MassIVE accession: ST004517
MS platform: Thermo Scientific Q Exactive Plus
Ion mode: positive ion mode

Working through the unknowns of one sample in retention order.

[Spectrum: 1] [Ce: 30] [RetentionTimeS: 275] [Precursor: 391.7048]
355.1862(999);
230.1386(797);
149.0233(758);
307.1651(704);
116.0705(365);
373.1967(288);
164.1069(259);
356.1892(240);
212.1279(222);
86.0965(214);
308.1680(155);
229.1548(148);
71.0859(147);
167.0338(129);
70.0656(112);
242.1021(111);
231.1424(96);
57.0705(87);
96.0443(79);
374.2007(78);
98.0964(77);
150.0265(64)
Fragments with one fitting formula: 164.1069 C10H14NO+, 116.0705 C5H10NO2+, 98.0964 C6H12N+, 96.0443 C5H6NO+, 86.0965 C5H12N+, 71.0859 C5H11+, 70.0656 C4H8N+, 57.0705 C4H9+. Often a marker: 86.0965 (leucine or isoleucine immonium); isomers are possible. The spectrum may be mixed.

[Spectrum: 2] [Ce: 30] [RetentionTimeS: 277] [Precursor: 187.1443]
86.0965(999) <C5H12N+ (C4H7NO2 lost)>;
170.1538(380);
146.0599(284);
103.1229(97) <C5H15N2+ (C4H4O2 lost)>;
85.0649(95) <C5H9O+ (C4H10N2O lost)>;
57.0705(77) <C4H9+ (C5H10N2O2 lost)>;
118.0650(70);
114.0912(67) <C6H12NO+ (C3H7NO lost)>;
144.0807(59)
[M+H]+ of C9H18N2O2; a weak lead is N-(5-acetamidopentyl)acetamide, CC(=O)NCCCCCNC(C)=O or something close to it. Likely class: Carboxylic acids and derivatives. The spectrum may be mixed.
Structure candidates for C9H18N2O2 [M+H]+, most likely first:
  0.46 N-(5-acetamidopentyl)acetamide, CC(=O)NCCCCCNC(C)=O
  0.54 something else

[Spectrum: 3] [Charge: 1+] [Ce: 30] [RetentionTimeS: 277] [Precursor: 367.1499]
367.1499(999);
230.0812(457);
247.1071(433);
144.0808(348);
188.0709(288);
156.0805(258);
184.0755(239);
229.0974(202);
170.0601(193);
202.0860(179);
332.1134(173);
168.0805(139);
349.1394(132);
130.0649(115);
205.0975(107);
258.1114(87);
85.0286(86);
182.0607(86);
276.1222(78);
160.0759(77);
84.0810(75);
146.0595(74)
Precursor loses H2O to 349.1394, H2O + NH3 to 332.1134, C6H10O5 to 205.0975. Ranked ion formulas (unconfirmed): C17H23N2O7+ (score 0.94, explains 100%). If right, neutral C17H22N2O7, [M+H]+. Under C17H23N2O7+: assigned ions: 349.1394 C17H21N2O6+, 332.1134 C17H18NO6+, 276.1222 C15H18NO4+, 258.1114 C15H16NO3+, 247.1071 C13H15N2O3+, 230.0812 C13H12NO3+, 229.0974 C13H13N2O2+, 205.0975 C11H13N2O2+, 202.0860 C12H12NO2+, 188.0709 C11H10NO2+, 184.0755 C12H10NO+, 182.0607 C12H8NO+, 170.0601 C11H8NO+, 168.0805 C12H10N+, 160.0759 C10H10NO+, 156.0805 C11H10N+, 146.0595 C9H8NO+, 144.0808 C10H10N+, 130.0649 C9H8N+, 85.0286 C4H5O2+, 84.0810 C5H10N+. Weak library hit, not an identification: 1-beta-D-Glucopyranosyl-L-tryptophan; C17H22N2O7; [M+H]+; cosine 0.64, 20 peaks.

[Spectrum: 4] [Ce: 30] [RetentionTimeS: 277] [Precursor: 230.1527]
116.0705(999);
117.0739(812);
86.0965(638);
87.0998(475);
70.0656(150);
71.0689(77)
Fragments with one fitting formula: 86.0965 C5H12N+, 70.0656 C4H8N+. Often a marker: 86.0965 (leucine or isoleucine immonium); isomers are possible. The spectrum may be mixed.

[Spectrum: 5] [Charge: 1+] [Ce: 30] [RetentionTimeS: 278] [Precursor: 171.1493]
171.1490(999) <C9H19N2O+ precursor>;
89.0710(817) <C3H9N2O+ (C6H10 lost)>;
72.0448(739) <C3H6NO+ (C6H13N lost)>;
83.0857(213) <C6H11+ (C3H8N2O lost)>;
148.9769(201);
69.0703(147) <C5H9+ (C4H10N2O lost)>;
55.0548(77) <C4H7+ (C5H12N2O lost)>;
130.9663(67);
125.9608(46);
86.0965(39) <C5H12N+ (C4H7NO lost)>;
125.0594(34)
Ion C9H19N2O+, likely [M+H]+ of C9H18N2O; structure open.
Structure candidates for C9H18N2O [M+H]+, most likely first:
  0.27 3-Cyclohexyl-1,1-dimethylurea, CN(C)C(=O)NC1CCCCC1
  0.73 something else

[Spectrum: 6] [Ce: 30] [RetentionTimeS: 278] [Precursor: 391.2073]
355.1865(999) <C17H27N2O6+ (2 H2O lost)>;
307.1654(690) <C16H23N2O4+ (CH8O4 lost)>;
230.1389(673) <C11H20NO4+ (C6H11NO4 lost)>;
149.0234(637) <C8H5O3+>;
391.2076(564) <C17H31N2O8+ precursor>;
116.0706(317) <C5H10NO2+>;
373.1971(274) <C17H29N2O7+ (H2O lost)>;
164.1071(235) <C10H14NO+>;
212.1283(203) <C11H18NO3+ (C6H13NO5 lost)>;
86.0966(155) <C5H12N+>;
229.1546(114) <C11H21N2O3+ (C6H10O5 lost)>;
71.0860(97) <C5H11+>;
167.0339(96) <C8H7O4+>;
242.1023(95) <C11H16NO5+ (C6H15NO3 lost)>;
356.1896(86);
70.0657(73) <C4H8N+>;
98.0965(68) <C6H12N+>;
248.1494(62) <C11H22NO5+ (C6H9NO3 lost)>;
57.0705(62) <C4H9+>;
194.1177(56) <C11H16NO2+ (C6H15NO6 lost)>;
308.1687(55);
337.1769(54) <C17H25N2O5+ (3 H2O lost)>
Ion C17H31N2O8+, likely [M+H]+ of C17H30N2O8; structure open. Likely class: Carboxylic acids and derivatives. A better scan would help confirm this.
Structure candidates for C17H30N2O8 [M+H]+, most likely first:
  0.13 CC(C)CC(NCC(=O)C(O)C(O)C(O)CO)C(=O)N1CCCC1C(=O)O (in silico)
  0.87 something else

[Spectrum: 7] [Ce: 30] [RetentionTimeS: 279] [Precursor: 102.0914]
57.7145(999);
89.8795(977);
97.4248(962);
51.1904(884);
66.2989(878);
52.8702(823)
Ion formula probably C5H12NO+. A better scan would help confirm this. Much of the strong signal is not assigned to this ion. The spectrum may be mixed.

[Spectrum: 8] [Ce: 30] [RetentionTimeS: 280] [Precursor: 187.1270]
86.0966(999) <C5H12N+ (C4H7NS lost)>;
170.1539(376);
103.1229(102) <C5H15N2+ (C4H4S lost)>;
85.0650(97);
57.0705(79) <C4H9+ (C5H10N2S lost)>;
114.0913(63)
Tentatively 3-cyclohexyl-1,1-dimethylthiourea, CN(C)C(=S)NC1CCCCC1 (C9H18N2S, [M+H]+). A better scan would help confirm this. The spectrum may be mixed.
Structure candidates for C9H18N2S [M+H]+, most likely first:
  0.53 3-cyclohexyl-1,1-dimethylthiourea, CN(C)C(=S)NC1CCCCC1
  0.47 something else

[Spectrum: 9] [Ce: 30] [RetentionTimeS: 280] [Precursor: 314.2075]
314.2075(999) <C15H28N3O4+ precursor>;
103.0390(583) <C4H7O3+>;
110.0713(462) <C5H8N3+>;
297.1543(293);
89.0598(266);
156.0768(153) <C6H10N3O2+ (C9H18O2 lost)>;
268.2012(144) <C14H26N3O2+ (CH2O2 lost)>;
279.1450(144);
133.0860(128);
87.0442(107) <C4H7O2+>;
147.0653(87) <C6H11O4+ (C9H17N3 lost)>;
131.0702(81) <C6H11O3+ (C9H17N3O lost)>;
191.0913(72);
177.1120(67);
95.0605(62) <C5H7N2+>;
85.0287(56) <C4H5O2+>;
112.0869(50) <C5H10N3+>;
70.0656(44) <C4H8N+>;
269.1593(38);
103.0753(38) <C5H11O2+>;
116.0705(36) <C5H10NO2+ (C10H18N2O2 lost)>;
215.1395(36) <C10H19N2O3+ (C5H9NO lost)>
Ion formula probably C15H28N3O4+. The spectrum may be mixed.

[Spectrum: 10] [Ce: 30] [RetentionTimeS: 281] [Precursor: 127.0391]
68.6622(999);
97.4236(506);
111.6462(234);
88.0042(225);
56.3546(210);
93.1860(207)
Ion formula probably C6H7O3+. Another ion of the same compound would help confirm this. Much of the strong signal is not assigned to this ion.

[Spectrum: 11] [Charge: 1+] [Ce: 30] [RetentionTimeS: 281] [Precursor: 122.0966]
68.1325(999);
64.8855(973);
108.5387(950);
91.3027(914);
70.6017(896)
Ion formula probably C8H12N+. A better scan would help confirm this. Much of the strong signal is not assigned to this ion.

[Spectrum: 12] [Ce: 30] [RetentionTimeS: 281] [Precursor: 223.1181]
73.0289(999) <C3H5O2+ (C6H14O4 lost)>;
89.0599(535) <C4H9O2+ from *CCOCCO>;
149.0233(314);
93.0699(277) <C7H9+ (C2H10O6 lost)>;
165.0548(251);
103.0390(220) <C4H7O3+ (C5H12O3 lost)>;
133.0857(160) <C6H13O3+ from *CCOCCOCCO>;
121.0648(152) <C8H9O+ (CH10O5 lost)>;
136.0757(134);
155.9747(94);
200.9725(90);
58.0658(75);
177.9561(72);
79.0546(68) <C6H7+ (C3H12O6 lost)>;
195.1225(67) <C8H19O5+ (CO lost)>;
84.0809(67);
86.0968(63);
59.0498(62) <C3H7O+ (C6H12O5 lost)>;
177.0546(61);
120.0808(54);
117.0546(50) <C5H9O3+ (C4H10O3 lost)>;
87.0440(44) <C4H7O2+ (C5H12O4 lost)>
[M+H]+ of C9H18O6, probably 2-[2-[2-(2-hydroxyethoxy)ethoxy]ethoxy]ethyl formate, O=COCCOCCOCCOCCO.
Structure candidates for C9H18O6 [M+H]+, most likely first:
  0.71 2-[2-[2-(2-hydroxyethoxy)ethoxy]ethoxy]ethyl formate, O=COCCOCCOCCOCCO
  0.29 something else

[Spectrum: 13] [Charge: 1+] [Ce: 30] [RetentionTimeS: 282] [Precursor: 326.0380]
326.0377(999) <C11H12N5O3S2+ precursor>;
98.9842(506);
308.0280(350) <C11H10N5O2S2+ (H2O lost)>;
261.0318(299) <C10H7N5O2S+•>;
233.0367(280) <C9H7N5OS+•>;
70.0657(175) <C4H8N+>;
246.0445(124) <C10H8N5OS+ (CH4O2S lost)>;
213.1234(117);
174.9920(102);
232.0281(89) <C9H6N5OS+ (C2H6O2S lost)>;
279.9961(86) <C9H6N5O2S2+ (C2H6O lost)>;
260.0241(81) <C10H6N5O2S+ (CH6OS lost)>;
89.0598(64);
295.0199(60) <C10H9N5O2S2+•>;
84.0810(58);
211.1441(56);
86.0968(54);
279.0249(53) <C10H9N5OS2+•>;
234.0428(53);
265.0084(49);
250.9995(46);
116.0704(42)
Ion formula probably C11H12N5O3S2+.

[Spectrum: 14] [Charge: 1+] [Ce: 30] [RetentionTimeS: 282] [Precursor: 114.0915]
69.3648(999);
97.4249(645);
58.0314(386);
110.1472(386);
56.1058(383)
Ion formula probably C6H12NO+. A better scan would help confirm this. Much of the strong signal is not assigned to this ion.

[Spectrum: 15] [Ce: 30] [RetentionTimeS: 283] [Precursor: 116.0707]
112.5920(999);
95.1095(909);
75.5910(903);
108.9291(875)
Ion formula probably C5H10NO2+. A better scan would help confirm this. Much of the strong signal is not assigned to this ion.

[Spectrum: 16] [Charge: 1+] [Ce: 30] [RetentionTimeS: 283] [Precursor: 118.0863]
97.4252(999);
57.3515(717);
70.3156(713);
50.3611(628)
Ion formula probably C5H12NO2+. A better scan would help confirm this. Much of the strong signal is not assigned to this ion.

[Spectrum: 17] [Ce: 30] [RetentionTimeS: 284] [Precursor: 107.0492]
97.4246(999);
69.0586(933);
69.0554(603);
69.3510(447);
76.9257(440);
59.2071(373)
The ion is C7H7O+. Possibly formed in the source. Much of the strong signal is not assigned to this ion.

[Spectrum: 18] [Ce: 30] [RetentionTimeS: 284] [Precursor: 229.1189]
116.0706(999) <C5H10NO2+ (C5H7NO2 lost)>;
86.0966(610) <C5H12N+ (C5H5NO4 lost)>;
70.0656(115) <C4H8N+ (C6H9NO4 lost)>;
211.1078(49) <C10H15N2O3+ (H2O lost)>
Ion C10H17N2O4+, likely [M+H]+ of C10H16N2O4; structure open. Likely class: Carboxylic acids and derivatives. The spectrum may be mixed.
Structure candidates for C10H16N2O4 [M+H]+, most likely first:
  0.17 Pyroglutamylvaline, CC(C)C(NC(=O)C1CCC(=O)N1)C(=O)O
  0.03 Hydroxyprolyl-Proline, O=C(O)C1CCCN1C(=O)C1CC(O)CN1
  0.03 CC(C)C(N)C(=O)N1C(=O)CCC1C(=O)O
  0.77 something else

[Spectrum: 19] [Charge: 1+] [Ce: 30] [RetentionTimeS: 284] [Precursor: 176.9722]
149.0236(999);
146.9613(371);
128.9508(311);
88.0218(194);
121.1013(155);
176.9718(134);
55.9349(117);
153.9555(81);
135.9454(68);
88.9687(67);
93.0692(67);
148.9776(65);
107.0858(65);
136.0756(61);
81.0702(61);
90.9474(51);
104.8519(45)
Likely inorganic or metal-containing ion.

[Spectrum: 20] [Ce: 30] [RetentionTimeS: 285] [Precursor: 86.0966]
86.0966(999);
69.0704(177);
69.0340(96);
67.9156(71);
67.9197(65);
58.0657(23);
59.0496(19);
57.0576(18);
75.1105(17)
Ion formula probably C5H12N+. A better scan would help confirm this.

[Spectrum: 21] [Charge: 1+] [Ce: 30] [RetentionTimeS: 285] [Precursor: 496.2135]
86.0965(999) <C5H12N+>;
132.1018(842) <C6H14NO2+>;
376.1717(647) <C15H26N3O8+ (C4H8O4 lost)>;
203.0660(626) <C7H11N2O5+>;
334.1606(590) <C13H24N3O7+ (C6H10O5 lost)>;
157.0607(529) <C6H9N2O3+>;
496.2117(399) <C19H34N3O12+ precursor>;
227.0660(389) <C9H11N2O5+>;
102.0548(384) <C4H8NO2+>;
247.1292(323) <C10H19N2O5+>;
175.0713(304) <C6H11N2O4+>;
245.0764(293) <C9H13N2O6+>;
60.0452(242) <C2H6NO+>;
199.0709(230) <C8H11N2O4+>;
412.1729(225) <C18H26N3O8+ (CH8O4 lost)>;
115.0499(167) <C4H7N2O2+>;
217.0827(164) <C8H13N2O5+>;
201.1236(158) <C9H17N2O3+>;
85.0287(156) <C4H5O2+>;
460.1927(145) <C19H30N3O10+ (2 H2O lost)>;
442.1801(137);
84.0448(122) <C4H6NO+>
Ion formula probably C19H34N3O12+.

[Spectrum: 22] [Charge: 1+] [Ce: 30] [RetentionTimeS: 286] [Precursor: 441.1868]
130.0863(999) <C6H12NO2+>;
232.1181(711) <C10H18NO5+>;
84.0809(497) <C5H10N+>;
441.1829(412) <C20H29N2O9+ precursor>;
214.1061(122);
103.0390(105) <C4H7O3+>;
70.0656(86) <C4H8N+>;
72.0813(81) <C4H10N+>;
293.1512(72);
86.0967(64) <C5H12N+>;
230.8680(55);
411.2120(50);
85.0288(47) <C4H5O2+>
Ion formula probably C20H29N2O9+. This spectrum alone may not be enough to confirm it.
Structure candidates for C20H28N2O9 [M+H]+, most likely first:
  0.06 NC(Cc1ccc(O)cc1)C(=O)N1CCCC1C(=O)OCC1OC(O)C(O)C(O)C1O
  0.04 O=C(O)C1CCCN1C(=O)C(Cc1ccc(O)cc1)NCC1(O)OC(CO)C(O)C1O (in silico)
  0.90 something else
